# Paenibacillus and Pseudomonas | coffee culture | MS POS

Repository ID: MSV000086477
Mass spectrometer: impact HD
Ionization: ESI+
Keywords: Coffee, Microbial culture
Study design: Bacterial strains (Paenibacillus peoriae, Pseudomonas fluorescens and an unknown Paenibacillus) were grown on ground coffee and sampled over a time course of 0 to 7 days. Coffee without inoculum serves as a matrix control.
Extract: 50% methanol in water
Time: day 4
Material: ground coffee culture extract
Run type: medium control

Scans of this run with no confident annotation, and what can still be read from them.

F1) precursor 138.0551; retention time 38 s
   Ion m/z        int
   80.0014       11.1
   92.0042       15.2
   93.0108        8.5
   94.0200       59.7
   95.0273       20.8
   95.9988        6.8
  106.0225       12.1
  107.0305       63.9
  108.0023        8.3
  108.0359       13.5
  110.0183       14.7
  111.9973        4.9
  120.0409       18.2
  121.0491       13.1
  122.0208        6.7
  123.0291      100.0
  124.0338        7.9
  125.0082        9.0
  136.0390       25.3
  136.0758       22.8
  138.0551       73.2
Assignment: Tentative composition C7H8NO2+. Much of the strong signal is not assigned to this ion.

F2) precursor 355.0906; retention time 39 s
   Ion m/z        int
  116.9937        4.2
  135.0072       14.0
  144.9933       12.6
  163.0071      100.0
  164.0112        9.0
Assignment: Ranked ion formulas (unconfirmed): C16H14F3N2O4+, score 0.30.

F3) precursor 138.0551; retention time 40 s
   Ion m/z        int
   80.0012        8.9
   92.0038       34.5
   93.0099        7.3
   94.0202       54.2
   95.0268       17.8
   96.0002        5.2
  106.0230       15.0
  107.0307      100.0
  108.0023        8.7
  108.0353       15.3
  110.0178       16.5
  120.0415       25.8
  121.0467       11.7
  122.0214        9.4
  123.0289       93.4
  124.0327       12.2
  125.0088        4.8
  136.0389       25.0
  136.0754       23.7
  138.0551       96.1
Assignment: Tentative composition C7H8NO2+. Much of the strong signal is not assigned to this ion.

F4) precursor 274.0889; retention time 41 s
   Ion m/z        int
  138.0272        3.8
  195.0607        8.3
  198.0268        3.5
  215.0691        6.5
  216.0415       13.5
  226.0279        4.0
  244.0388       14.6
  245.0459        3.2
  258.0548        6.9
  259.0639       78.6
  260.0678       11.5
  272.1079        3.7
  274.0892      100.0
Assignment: Ranked ion formulas (unconfirmed): C18H12NO2+, score 0.45.

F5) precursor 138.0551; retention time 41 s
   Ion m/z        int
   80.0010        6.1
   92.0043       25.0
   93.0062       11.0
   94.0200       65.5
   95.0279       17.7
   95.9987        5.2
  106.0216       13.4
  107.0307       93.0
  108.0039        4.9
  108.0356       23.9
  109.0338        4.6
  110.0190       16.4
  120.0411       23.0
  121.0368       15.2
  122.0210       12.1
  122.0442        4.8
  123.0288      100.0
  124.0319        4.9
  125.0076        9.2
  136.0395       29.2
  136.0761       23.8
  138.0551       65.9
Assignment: Tentative composition C7H8NO2+. Much of the strong signal is not assigned to this ion.

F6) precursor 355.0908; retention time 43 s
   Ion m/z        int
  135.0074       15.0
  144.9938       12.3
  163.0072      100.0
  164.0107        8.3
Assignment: Ranked ion formulas (unconfirmed): C16H14F3N2O4+, score 0.28.

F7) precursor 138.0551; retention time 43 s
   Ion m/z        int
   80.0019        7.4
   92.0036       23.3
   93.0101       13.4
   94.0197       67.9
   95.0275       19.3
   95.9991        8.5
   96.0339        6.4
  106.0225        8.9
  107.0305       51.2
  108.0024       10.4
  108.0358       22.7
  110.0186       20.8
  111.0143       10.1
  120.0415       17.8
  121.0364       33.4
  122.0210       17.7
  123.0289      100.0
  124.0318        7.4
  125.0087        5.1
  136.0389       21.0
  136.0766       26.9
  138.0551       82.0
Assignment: Tentative composition C7H8NO2+. Much of the strong signal is not assigned to this ion.

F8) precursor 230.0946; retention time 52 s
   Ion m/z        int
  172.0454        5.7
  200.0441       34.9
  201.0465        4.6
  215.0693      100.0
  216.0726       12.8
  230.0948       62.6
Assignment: Ranked ion formulas (unconfirmed): C12H12N3O2+, score 0.20.

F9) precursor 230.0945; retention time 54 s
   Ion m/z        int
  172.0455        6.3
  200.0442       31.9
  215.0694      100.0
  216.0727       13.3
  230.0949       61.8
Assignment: Ranked ion formulas (unconfirmed): C12H12N3O2+, score 0.20.

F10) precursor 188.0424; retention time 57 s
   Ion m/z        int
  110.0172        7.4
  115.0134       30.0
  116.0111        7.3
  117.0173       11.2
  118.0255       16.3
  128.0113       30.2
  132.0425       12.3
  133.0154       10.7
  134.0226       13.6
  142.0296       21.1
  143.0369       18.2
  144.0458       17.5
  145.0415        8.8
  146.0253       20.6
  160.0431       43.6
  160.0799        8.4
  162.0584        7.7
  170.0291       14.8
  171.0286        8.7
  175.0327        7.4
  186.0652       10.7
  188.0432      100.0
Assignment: Not annotated.

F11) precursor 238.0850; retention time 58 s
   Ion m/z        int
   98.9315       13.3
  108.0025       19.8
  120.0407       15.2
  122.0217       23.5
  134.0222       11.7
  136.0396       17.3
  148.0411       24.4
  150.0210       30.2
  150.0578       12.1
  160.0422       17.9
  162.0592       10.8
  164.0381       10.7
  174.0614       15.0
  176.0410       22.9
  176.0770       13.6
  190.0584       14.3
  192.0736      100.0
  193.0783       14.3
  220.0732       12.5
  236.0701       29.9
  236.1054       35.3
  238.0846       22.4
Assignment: Tentative composition C10H12N3O4+. Another ion of the same compound would help confirm this. Much of the strong signal is not assigned to this ion.

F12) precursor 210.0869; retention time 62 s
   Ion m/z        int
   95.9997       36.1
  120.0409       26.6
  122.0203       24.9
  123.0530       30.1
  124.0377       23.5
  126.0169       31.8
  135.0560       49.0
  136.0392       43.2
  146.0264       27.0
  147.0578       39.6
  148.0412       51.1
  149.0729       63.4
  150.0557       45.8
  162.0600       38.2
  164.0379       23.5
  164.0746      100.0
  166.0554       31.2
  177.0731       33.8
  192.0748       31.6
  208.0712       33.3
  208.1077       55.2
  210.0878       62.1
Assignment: Mass differences fit H2O to 192.0748.

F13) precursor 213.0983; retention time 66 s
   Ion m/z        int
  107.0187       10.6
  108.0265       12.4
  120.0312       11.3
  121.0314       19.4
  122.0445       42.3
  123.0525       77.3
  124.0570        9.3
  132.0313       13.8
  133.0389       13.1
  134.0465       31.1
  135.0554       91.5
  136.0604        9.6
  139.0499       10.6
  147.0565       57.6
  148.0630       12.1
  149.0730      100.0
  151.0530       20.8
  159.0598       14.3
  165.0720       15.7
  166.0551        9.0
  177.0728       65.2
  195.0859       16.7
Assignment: Mass differences fit H2O to 195.0859. By mass alone: 139.0499 C6H7N2O2+.

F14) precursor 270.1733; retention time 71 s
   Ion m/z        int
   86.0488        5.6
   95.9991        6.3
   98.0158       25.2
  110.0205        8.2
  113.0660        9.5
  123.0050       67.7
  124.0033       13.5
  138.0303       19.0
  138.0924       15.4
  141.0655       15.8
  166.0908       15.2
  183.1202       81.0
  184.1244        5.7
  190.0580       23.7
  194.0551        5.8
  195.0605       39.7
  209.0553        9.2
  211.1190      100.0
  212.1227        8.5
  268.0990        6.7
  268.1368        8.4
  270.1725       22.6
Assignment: Unknown.

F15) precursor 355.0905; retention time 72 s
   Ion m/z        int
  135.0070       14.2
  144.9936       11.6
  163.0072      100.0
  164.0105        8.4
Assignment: Ranked ion formulas (unconfirmed): C16H14F3N2O4+, score 0.22.
